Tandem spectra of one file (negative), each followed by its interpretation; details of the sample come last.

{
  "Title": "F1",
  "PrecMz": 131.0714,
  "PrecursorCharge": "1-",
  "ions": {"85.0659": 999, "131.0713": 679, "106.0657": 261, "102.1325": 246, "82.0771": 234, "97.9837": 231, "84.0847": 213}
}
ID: The ion is C6H11O3-. tR 369 s. CE 30.

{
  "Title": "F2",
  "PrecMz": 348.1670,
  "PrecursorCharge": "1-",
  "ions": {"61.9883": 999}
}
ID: Tentative composition C15H26NO8-. tR 360 s. CE 30.

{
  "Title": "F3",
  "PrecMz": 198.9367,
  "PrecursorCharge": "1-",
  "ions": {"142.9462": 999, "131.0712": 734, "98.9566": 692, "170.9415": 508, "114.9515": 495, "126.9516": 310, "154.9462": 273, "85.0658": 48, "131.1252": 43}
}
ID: Reads as inorganic or metal-containing ion. tR 372 s. CE 30.

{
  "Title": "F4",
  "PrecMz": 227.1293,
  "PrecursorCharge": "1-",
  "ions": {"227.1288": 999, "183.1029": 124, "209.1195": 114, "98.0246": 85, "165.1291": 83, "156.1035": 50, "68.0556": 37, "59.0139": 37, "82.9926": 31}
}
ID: The ion is C12H19O4-. A better scan would help confirm this. tR 374 s. CE 30.

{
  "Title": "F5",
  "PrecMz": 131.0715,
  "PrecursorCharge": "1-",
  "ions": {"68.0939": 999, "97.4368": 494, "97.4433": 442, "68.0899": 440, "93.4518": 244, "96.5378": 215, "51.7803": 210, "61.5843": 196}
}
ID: The ion is C6H11O3-. A better scan would help confirm this. Much of the strong signal is not assigned to this ion. tR 354 s. CE 30.

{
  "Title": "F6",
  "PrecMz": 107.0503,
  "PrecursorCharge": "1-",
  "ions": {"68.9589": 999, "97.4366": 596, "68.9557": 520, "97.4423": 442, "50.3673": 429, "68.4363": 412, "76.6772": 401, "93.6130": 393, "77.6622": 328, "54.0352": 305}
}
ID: Tentative composition C7H7O-. Much of the strong signal is not assigned to this ion. tR 330 s. CE 30.

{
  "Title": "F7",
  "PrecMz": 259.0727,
  "ions": {"215.0828": [999, "C12H11N2O2-"], "171.0928": [367, "C11H11N2-"], "86.0247": [362, "C3H4NO2-"], "116.0505": [288, "C8H6N-"], "92.0505": [277, "C6H6N-"], "259.0721": [199, "precursor"], "142.0663": [109, "C10H8N-"], "169.0773": [54, "C11H9N2-"], "215.0619": 50, "130.0869": 45, "229.1198": 45, "216.0854": 43}
}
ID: Tentatively O=C(O)C1Cc2c([nH]c3ccccc23)C(C(=O)O)N1 (C13H12N2O4, [M-H]-). tR 334 s. CE 30.
Candidates for C13H12N2O4 [M-H]-, with the chance of each: O=C(O)C1Cc2c([nH]c3ccccc23)C(C(=O)O)N1 (0.64) | not listed (0.36)

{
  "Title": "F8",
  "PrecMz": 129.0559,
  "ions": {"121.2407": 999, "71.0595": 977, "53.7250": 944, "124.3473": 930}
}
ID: The ion is C6H9O3-. A better scan would help confirm this. Much of the strong signal is not assigned to this ion. tR 341 s. CE 30.

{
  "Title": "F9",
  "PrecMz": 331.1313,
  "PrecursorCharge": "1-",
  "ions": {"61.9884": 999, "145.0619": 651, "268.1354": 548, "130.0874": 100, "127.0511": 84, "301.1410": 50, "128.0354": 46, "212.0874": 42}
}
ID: No annotation. tR 335 s. CE 30.

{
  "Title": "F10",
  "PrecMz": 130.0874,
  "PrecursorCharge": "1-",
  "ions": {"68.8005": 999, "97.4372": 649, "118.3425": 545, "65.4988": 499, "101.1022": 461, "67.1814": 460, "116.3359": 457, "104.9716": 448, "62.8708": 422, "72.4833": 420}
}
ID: Tentative composition C6H12NO2-. May be an in-source fragment. Much of the strong signal is not assigned to this ion. tR 340 s. CE 30.

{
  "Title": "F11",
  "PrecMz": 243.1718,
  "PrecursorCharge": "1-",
  "ions": {"243.1712": [999, "precursor"], "130.0873": [317, "C6H12NO2-"], "199.1813": [229, "C11H23N2O-"], "200.0752": 55, "79.9573": 37, "182.1549": [34, "C11H20NO-"], "88.0401": [30, "C3H6NO2-"], "82.0660": [27, "C5H8N-"], "129.1034": [27, "C6H13N2O-"], "166.0872": [25, "C9H12NO2-"], "163.0402": 15, "178.9713": 15}
}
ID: [M-H]- of C12H24N2O3; a weak lead is Leucylleucine, CC(C)CC(N)C(=O)NC(CC(C)C)C(=O)O or something close to it. Likely class: Carboxylic acids and derivatives. tR 360 s. CE 30.
Candidates for C12H24N2O3 [M-H]-, with the chance of each: H-Leu-Ile-OH, CCC(C)C(NC(=O)C(N)CC(C)C)C(=O)O (0.07) | Leucylleucine, CC(C)CC(N)C(=O)NC(CC(C)C)C(=O)O (0.04) | not listed (0.89)

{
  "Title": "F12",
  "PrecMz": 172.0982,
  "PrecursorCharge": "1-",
  "ions": {"130.0872": [999, "C6H12NO2-"], "172.0979": [315, "precursor"], "128.1080": [70, "C7H14NO-"]}
}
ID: [M-H]- of C8H15NO3; a weak lead is N-acetyl-l-leucine, CC(=O)NC(CC(C)C)C(=O)O or something close to it. Likely class: Carboxylic acids and derivatives. tR 374 s. CE 30.
Candidates for C8H15NO3 [M-H]-, with the chance of each: N-acetyl-l-leucine, CC(=O)NC(CC(C)C)C(=O)O (0.52) | N-Acetyl-allo-isoleucine, CCC(C)C(NC(C)=O)C(=O)O (0.19) | not listed (0.29)

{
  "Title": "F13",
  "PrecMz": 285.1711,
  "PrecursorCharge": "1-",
  "ions": {"285.1705": [999, "precursor"], "130.0872": 22, "139.1128": [16, "C9H15O-"], "157.1229": [15, "C9H17O2-"], "113.0971": [14, "C7H13O-"], "83.0500": [14, "C5H7O-"], "101.0604": [12, "C5H9O2-"], "57.0346": [12, "C3H5O-"], "141.0910": [11, "C8H13O2-"], "189.1601": 7, "184.1720": 7, "133.0407": 6}
}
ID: Ion C15H25O5-, likely [M-H]- of C15H26O5; structure open. tR 353 s. CE 30.
Candidates for C15H26O5 [M-H]-, with the chance of each: CCC(CCCC(C)=O)COC(=O)CCCCC(=O)O (in silico) (0.14) | 10-[(E)-4-methoxybut-2-enoxy]-10-oxodecanoic acid, COCC=CCOC(=O)CCCCCCCCC(=O)O (0.06) | 10-[2-(oxiran-2-yl)propan-2-yloxy]-10-oxodecanoic acid, CC(C)(OC(=O)CCCCCCCCC(=O)O)C1CO1 (0.04) | not listed (0.76)

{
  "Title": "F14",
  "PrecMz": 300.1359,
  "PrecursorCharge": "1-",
  "ions": {"300.1350": [999, "precursor"], "114.0560": [556, "C5H8NO2-"], "171.0775": [541, "C7H11N2O3-"], "130.0662": [225, "C9H8N-"], "130.0870": [122, "C6H12NO2-"], "238.1350": [113, "C15H16N3-"], "283.1656": 44, "185.0721": [43, "C11H9N2O-"], "116.0507": [42, "C8H6N-"], "169.0978": [38, "C8H13N2O2-"], "157.0768": [27, "C10H9N2-"], "185.9310": 22, "256.1444": [22, "C15H18N3O-"]}
}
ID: [M-H]- of C16H19N3O3; probably trp-pro, NC(Cc1c[nH]c2ccccc12)C(=O)N1CCCC1C(=O)O or a near isomer. Likely class: Carboxylic acids and derivatives. tR 371 s. CE 30.
Candidates for C16H19N3O3 [M-H]-, with the chance of each: trp-pro, NC(Cc1c[nH]c2ccccc12)C(=O)N1CCCC1C(=O)O (0.87) | not listed (0.13)

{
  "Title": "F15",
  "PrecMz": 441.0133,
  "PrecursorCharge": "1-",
  "ions": {"395.0067": [999, "C12H18Cl3O8-"], "68.0382": 266, "359.0315": [121, "C12H17Cl2O8-"], "186.1609": 65, "353.8674": 58, "100.0041": 56, "61.9883": 50, "68.0341": 50}
}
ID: The ion is C13H20Cl3O10-. Likely class: Organooxygen compounds. A better scan would help confirm this. tR 368 s. CE 30.

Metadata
Instrument: Thermo Scientific Q Exactive Plus
